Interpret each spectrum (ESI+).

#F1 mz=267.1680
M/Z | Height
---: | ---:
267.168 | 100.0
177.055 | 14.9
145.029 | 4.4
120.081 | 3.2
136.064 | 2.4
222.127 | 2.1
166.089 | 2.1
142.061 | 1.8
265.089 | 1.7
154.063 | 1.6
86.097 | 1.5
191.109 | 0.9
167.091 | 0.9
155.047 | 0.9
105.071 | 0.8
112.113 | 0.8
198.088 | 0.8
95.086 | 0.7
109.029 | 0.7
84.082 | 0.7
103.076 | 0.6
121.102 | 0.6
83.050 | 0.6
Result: Ion formula probably C12H24N2NaO3+. This ion alone may not settle the call. RT 2.3 min.

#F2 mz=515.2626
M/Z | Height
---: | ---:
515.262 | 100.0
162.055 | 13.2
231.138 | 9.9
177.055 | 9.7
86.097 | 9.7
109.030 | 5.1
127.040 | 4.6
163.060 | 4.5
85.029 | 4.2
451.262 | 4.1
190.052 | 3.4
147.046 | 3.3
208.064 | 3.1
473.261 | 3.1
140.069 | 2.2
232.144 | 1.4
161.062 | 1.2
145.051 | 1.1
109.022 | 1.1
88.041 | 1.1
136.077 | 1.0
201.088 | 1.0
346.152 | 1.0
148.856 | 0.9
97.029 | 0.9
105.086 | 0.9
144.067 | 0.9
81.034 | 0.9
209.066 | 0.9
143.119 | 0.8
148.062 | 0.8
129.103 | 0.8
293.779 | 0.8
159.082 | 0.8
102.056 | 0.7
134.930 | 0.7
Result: C28H36N4NaO4+; most likely C28H36N4O4 as [M+Na]+. No structure assigned. This ion alone may not settle the call. RT 2.3 min.
Annotated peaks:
  515.262: precursor
  451.262: C27H35N2O4+ (loss of CHN2Na)
  346.152: C19H21N3NaO2+ (loss of C9H15NO2)
  231.138: C15H19O2+
  208.064: C13H8N2O+•
  201.088: C11H14NaO2+
  177.055: C10H9O3+
  162.055: C9H8NO2+
  159.082: C11H11O+
  145.051: C7H5N4+
  144.067: C6H10NO3+
  143.119: C7H15N2O+
  140.069: C5H11NNaO2+
  136.077: C8H10NO+
  129.103: C6H13N2O+
  102.056: C4H8NO2+
  97.029: C5H5O2+
  86.097: C5H12N+
  85.029: C4H5O2+
  81.034: C5H5O+

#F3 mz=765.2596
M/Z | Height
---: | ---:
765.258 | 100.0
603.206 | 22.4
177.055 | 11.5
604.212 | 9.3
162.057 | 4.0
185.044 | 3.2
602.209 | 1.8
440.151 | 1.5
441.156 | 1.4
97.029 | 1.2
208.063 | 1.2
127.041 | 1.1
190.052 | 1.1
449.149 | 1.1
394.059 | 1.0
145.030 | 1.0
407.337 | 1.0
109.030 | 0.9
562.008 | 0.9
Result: Tentatively Eleutheroside E, COc1cc(C2OCC3C(c4cc(OC)c(OC5OC(CO)C(O)C(O)C5O)c(OC)c4)OCC23)cc(OC)c1OC1OC(CO)C(O)C(O)C1O or a related isomer (C34H46O18, [M+Na]+). Class: Lignan glycosides. RT 2.3 min.
Annotated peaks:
  765.258: precursor
  603.206: C28H36NaO13+ (loss of C6H10O5)
  449.149: C15H29O15+
  185.044: C8H9O5+
  177.055: C10H9O3+
  97.029: C5H5O2+
Possible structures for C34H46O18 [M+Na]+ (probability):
  Eleutheroside E, COc1cc(C2OCC3C(c4cc(OC)c(OC5OC(CO)C(O)C(O)C5O)c(OC)c4)OCC23)cc(OC)c1OC1OC(CO)C(O)C(O)C1O 0.57
  COc1cc2c(c(OC)c1OC1OC(CO)C(O)C(O)C1O)C1c3c(cc(OC)c(OC4OC(CO)C(O)C(O)C4O)c3OC)OCC(C2)C1CO (in silico) 0.04
  not listed 0.39

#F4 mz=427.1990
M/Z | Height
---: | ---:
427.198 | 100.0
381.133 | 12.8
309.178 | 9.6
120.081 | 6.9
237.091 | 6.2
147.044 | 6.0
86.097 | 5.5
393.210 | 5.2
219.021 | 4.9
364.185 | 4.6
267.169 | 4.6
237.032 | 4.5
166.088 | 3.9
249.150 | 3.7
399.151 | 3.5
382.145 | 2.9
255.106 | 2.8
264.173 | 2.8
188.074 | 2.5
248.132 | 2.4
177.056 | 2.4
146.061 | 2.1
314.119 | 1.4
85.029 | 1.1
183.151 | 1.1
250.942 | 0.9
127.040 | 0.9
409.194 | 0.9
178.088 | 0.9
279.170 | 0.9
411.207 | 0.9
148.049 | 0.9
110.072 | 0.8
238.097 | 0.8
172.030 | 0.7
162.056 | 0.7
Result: Precursor loses H2S to 393.210. Low-mass fragments fit 120.081 C8H10N+, 86.097 C5H12N+, 85.029 C4H5O2+. Commonly read as 120.081 (phenylalanine immonium), 86.097 (leucine or isoleucine immonium), though other structures fit. Formula: undetermined. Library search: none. RT 2.3 min.

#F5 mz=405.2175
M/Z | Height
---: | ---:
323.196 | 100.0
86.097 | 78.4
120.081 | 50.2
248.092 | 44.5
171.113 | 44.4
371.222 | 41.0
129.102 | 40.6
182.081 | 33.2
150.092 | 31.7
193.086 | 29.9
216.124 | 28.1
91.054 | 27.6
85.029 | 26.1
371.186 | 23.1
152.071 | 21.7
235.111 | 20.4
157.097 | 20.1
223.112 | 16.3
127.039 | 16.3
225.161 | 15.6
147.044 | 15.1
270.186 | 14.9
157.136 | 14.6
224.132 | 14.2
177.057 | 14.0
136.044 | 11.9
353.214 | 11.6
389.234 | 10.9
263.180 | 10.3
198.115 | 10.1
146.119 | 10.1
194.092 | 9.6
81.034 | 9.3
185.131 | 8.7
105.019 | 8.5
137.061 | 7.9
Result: Low-mass fragments fit 157.097 C7H13N2O2+, 152.071 C8H10NO2+, 150.092 C9H12NO+, 120.081 C8H10N+, 105.019 C3H5O4+, 91.054 C7H7+, 86.097 C5H12N+, 85.029 C4H5O2+, 81.034 C5H5O+. Commonly read as 120.081 (phenylalanine immonium), 91.054 (benzyl or tropylium), 86.097 (leucine or isoleucine immonium), though other structures fit. Formula: undetermined. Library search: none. RT 2.3 min.

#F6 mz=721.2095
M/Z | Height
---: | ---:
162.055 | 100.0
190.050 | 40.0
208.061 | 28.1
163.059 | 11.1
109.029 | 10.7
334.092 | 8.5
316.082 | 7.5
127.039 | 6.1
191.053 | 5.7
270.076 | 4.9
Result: Ion formula probably C32H42KO16+. This ion alone may not settle the call. Much of the strong signal is not assigned to this ion. RT 2.3 min.

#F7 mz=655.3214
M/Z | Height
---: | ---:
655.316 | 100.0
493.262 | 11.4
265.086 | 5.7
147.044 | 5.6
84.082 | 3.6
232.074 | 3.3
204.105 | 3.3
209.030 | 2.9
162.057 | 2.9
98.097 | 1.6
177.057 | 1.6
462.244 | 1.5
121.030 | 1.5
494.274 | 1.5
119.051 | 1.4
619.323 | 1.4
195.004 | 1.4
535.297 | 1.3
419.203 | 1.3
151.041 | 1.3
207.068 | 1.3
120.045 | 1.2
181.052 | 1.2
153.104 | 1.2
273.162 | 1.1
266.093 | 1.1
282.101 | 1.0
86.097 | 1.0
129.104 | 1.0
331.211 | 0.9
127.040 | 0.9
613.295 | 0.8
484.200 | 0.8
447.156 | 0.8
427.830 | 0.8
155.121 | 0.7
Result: Low-mass fragments fit 98.097 C6H12N+, 86.097 C5H12N+, 84.082 C5H10N+. Commonly read as 84.082 (lysine or pipecolate immonium), though other structures fit. Formula: undetermined. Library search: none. RT 2.3 min.

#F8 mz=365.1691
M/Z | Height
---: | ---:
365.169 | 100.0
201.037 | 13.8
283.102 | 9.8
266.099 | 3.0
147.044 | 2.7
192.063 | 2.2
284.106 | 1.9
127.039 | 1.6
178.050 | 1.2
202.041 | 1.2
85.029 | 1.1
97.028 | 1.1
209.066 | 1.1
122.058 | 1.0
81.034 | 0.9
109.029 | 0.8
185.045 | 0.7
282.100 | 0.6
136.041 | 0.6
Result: Low-mass fragments fit 109.029 C6H5O2+, 85.029 C4H5O2+, 81.034 C5H5O+. Formula: undetermined. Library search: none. RT 2.3 min.

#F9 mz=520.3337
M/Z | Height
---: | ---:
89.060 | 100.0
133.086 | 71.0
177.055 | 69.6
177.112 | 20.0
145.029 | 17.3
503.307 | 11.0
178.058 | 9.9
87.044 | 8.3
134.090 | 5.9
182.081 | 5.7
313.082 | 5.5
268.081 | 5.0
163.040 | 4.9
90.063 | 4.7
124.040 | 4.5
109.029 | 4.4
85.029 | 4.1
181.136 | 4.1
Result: Likely undecaethylene glycol, OCCOCCOCCOCCOCCOCCOCCOCCOCCOCCOCCO (C22H46O12, [M+NH4]+). RT 2.3 min.
Annotated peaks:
  503.307: C22H47O12+ (loss of NH3)
  182.081: C9H12NO3+
  177.112: C8H17O4+ (*CCOCCOCCOCCO)
  177.055: C10H9O3+
  163.040: C9H7O3+
  145.029: C9H5O2+
  133.086: C6H13O3+ (*CCOCCOCCO)
  109.029: C6H5O2+
  89.060: C4H9O2+ (*CCOCCO)
  87.044: C4H7O2+
  85.029: C4H5O2+
Possible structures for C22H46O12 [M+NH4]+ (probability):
  undecaethylene glycol, OCCOCCOCCOCCOCCOCCOCCOCCOCCOCCOCCO 0.88
  not listed 0.12

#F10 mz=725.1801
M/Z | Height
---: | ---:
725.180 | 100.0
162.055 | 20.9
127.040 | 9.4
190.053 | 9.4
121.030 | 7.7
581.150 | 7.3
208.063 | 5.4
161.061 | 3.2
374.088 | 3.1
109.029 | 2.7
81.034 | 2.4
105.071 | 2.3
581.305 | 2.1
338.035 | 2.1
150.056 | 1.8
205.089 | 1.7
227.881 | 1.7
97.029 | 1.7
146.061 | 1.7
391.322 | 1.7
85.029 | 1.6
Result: Low-mass fragments fit 109.029 C6H5O2+, 105.071 C8H9+, 97.029 C5H5O2+, 85.029 C4H5O2+, 81.034 C5H5O+. Formula: undetermined. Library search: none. RT 2.3 min.

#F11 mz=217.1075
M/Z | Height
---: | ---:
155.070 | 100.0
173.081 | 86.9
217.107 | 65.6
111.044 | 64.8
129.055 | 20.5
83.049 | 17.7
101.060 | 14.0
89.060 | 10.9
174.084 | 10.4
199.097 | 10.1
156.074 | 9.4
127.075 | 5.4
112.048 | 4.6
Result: [M+H]+ of C10H16O5; best candidate, uncertain: Lactone G (AA-DEG), O=C1CCCCC(=O)OCCOCCO1. RT 2.3 min.
Annotated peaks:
  217.107: precursor
  199.097: C10H15O4+ (loss of H2O)
  173.081: C8H13O4+ (loss of C2H4O)
  155.070: C8H11O3+ (loss of C2H6O2)
  129.055: C6H9O3+ (loss of C4H8O2)
  127.075: C7H11O2+ (loss of C3H6O3)
  111.044: C6H7O2+ (loss of C4H10O3)
  101.060: C5H9O2+ (loss of C5H8O3)
  89.060: C4H9O2+ (loss of C6H8O3)
  83.049: C5H7O+ (loss of C5H10O4)
Possible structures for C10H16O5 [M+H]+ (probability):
  Lactone G (AA-DEG), O=C1CCCCC(=O)OCCOCCO1 0.63
  not listed 0.37

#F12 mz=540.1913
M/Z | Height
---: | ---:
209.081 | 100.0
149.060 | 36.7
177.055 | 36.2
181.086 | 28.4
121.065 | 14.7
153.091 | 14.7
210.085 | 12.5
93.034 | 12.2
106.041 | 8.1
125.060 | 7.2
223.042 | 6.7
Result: Low-mass fragments fit 125.060 C7H9O2+, 121.065 C8H9O+. Formula: undetermined. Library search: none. RT 2.3 min.

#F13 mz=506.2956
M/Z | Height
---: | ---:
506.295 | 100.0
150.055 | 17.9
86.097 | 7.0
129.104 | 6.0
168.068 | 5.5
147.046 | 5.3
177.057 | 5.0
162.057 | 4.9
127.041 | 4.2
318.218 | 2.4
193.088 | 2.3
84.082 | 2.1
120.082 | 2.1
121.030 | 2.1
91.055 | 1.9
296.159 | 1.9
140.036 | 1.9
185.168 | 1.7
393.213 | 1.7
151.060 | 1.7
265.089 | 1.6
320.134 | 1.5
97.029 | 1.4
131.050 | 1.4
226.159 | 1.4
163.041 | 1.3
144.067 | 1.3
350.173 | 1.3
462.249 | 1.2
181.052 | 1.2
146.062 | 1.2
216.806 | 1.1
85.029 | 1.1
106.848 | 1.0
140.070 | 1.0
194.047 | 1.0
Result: Low-mass fragments fit 97.029 C5H5O2+, 91.055 C7H7+, 86.097 C5H12N+, 85.029 C4H5O2+. Commonly read as 86.097 (leucine or isoleucine immonium), though other structures fit. Formula: undetermined. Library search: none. RT 2.3 min.

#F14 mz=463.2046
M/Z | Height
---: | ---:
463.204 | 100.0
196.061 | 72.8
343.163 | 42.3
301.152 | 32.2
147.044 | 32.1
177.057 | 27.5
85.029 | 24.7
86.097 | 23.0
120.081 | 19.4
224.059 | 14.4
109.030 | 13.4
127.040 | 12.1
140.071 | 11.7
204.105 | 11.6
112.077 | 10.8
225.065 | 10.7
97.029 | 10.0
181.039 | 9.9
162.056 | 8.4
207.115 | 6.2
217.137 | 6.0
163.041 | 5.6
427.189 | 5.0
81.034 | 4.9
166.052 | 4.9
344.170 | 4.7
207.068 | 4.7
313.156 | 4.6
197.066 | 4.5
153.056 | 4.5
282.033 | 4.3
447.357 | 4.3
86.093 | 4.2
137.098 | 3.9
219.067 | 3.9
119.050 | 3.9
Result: C21H32N2NaO8+; most likely C21H32N2O8 as [M+Na]+. No structure assigned. This ion alone may not settle the call. RT 2.3 min.
Annotated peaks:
  463.204: precursor
  343.163: C17H24N2NaO4+ (loss of C4H8O4)
  313.156: C18H21N2O3+ (loss of C3H11NaO5)
  301.152: C15H22N2NaO3+ (loss of C6H10O5)
  196.061: C9H10NO4+
  177.057: C13H7N+•
  162.056: C9H8NO2+
  147.044: C9H7O2+
  140.071: C7H10NO2+
  127.040: C7H6NNa+•
  120.081: C8H10N+
  97.029: C5H5O2+
  86.097: C5H12N+
  85.029: C4H5O2+
  81.034: C5H5O+

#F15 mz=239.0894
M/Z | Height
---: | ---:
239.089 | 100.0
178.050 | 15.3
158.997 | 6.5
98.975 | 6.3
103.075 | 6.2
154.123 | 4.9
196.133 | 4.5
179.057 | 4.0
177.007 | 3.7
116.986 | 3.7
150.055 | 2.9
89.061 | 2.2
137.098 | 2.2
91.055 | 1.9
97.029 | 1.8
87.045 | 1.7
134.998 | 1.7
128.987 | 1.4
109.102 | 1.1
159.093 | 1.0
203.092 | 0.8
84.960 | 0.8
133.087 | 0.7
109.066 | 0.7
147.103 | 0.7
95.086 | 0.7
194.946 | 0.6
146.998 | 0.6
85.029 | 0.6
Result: The ion is C10H16NaO5+. This ion alone may not settle the call. RT 2.3 min.

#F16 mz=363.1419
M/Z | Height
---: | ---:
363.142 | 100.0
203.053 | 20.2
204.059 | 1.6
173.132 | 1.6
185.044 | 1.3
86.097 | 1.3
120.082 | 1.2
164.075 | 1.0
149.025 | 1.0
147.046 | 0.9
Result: C17H24NaO7+; most likely C17H24O7 as [M+Na]+. No structure assigned. RT 2.4 min.
Annotated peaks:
  363.142: precursor
  203.053: C6H12NaO6+ (loss of C11H12O)
  185.044: C8H9O5+ (loss of C9H15NaO2)

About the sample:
Organism: Zea mays
Instrument: Q-Exactive
Preparation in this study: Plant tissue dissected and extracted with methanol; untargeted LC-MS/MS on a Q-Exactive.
Material: corn plant tissue
Extract: methanol
Treatment: untreated control
Study: Corn-Bacillus Interaction V
Repository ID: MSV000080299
